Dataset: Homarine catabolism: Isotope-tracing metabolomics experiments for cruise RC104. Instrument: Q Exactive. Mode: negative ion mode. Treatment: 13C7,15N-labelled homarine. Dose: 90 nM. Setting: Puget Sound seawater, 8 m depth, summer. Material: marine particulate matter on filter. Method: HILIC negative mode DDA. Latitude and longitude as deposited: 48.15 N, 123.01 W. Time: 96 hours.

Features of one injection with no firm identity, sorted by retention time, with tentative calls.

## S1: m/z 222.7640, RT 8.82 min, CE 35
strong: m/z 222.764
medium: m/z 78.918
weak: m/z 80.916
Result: Reads as inorganic or metal-containing ion.

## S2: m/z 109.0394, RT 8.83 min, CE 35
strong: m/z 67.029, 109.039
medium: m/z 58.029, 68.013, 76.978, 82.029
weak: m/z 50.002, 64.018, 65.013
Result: Losses from the precursor: HCN to 82.029, C2H2O to 67.029. Fragments with one fitting formula: 82.029 C4H4NO-, 68.013 C3H2NO-, 67.029 C3H3N2-. No formula scored well. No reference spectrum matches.

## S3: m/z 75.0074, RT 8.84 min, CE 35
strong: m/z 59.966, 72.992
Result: Reads as inorganic or metal-containing ion. A better scan would help confirm this. The spectrum may be mixed.

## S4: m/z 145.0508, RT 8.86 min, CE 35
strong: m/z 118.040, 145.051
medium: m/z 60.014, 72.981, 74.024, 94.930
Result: Tentative composition C6H9O4-. Much of the strong signal is not assigned to this ion.

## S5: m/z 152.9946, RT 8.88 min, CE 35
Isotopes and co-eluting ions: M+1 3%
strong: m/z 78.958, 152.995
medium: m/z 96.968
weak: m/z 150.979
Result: Reads as inorganic or metal-containing ion.

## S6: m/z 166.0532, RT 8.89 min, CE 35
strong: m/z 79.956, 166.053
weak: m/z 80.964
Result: Reads as inorganic or metal-containing ion.

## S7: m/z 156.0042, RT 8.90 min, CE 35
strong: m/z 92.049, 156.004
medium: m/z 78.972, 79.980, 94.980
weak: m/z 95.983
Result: Reads as inorganic or metal-containing ion. The spectrum may be mixed.

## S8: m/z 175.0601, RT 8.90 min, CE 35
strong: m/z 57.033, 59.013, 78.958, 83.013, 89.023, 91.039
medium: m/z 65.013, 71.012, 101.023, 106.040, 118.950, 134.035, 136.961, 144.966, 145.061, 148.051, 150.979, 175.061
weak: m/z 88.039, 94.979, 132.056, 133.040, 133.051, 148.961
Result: Fragments with one fitting formula: 101.023 C4H5O3-, 91.039 C3H7O3-, 89.023 C3H5O3-, 83.013 C4H3O2-, 71.012 C3H3O2-, 59.013 C2H3O2-, 57.033 C3H5O-. Commonly read as 89.023 (lactate), though other structures fit. No formula scored well. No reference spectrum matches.

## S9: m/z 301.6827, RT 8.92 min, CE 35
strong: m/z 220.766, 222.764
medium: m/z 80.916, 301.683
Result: Reads as inorganic or metal-containing ion.

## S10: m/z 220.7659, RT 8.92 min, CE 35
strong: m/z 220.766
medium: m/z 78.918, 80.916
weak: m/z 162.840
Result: Reads as inorganic or metal-containing ion.

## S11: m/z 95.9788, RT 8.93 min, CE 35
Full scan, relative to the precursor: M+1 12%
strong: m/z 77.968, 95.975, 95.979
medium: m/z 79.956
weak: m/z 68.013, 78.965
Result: Reads as inorganic or metal-containing ion.

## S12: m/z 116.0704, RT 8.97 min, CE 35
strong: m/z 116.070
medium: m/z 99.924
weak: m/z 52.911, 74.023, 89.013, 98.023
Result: Losses from the precursor: C3H6 to 74.023. Fragments with one fitting formula: 74.023 C2H4NO2-. Commonly read as 74.023 (glycinate), though other structures fit. No formula scored well. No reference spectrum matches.

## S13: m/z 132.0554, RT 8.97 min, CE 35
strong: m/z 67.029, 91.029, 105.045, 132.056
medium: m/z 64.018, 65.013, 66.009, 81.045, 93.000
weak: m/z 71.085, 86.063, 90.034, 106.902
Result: Losses from the precursor: HCN to 105.045. Fragments with one fitting formula: 105.045 C6H5N2-, 91.029 C5H3N2-, 64.018 C4H2N-. No formula scored well. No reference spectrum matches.

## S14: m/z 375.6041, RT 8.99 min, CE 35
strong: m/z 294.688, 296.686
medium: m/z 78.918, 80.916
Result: Reads as inorganic or metal-containing ion.

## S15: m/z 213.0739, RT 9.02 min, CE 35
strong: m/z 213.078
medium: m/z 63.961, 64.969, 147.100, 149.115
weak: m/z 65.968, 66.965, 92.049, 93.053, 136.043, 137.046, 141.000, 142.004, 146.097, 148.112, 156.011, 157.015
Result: Fragments with one fitting formula: 92.049 C6H6N-. No formula scored well. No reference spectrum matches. The spectrum may be mixed.

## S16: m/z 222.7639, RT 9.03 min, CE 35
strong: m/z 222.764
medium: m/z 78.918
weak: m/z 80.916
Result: Reads as inorganic or metal-containing ion.
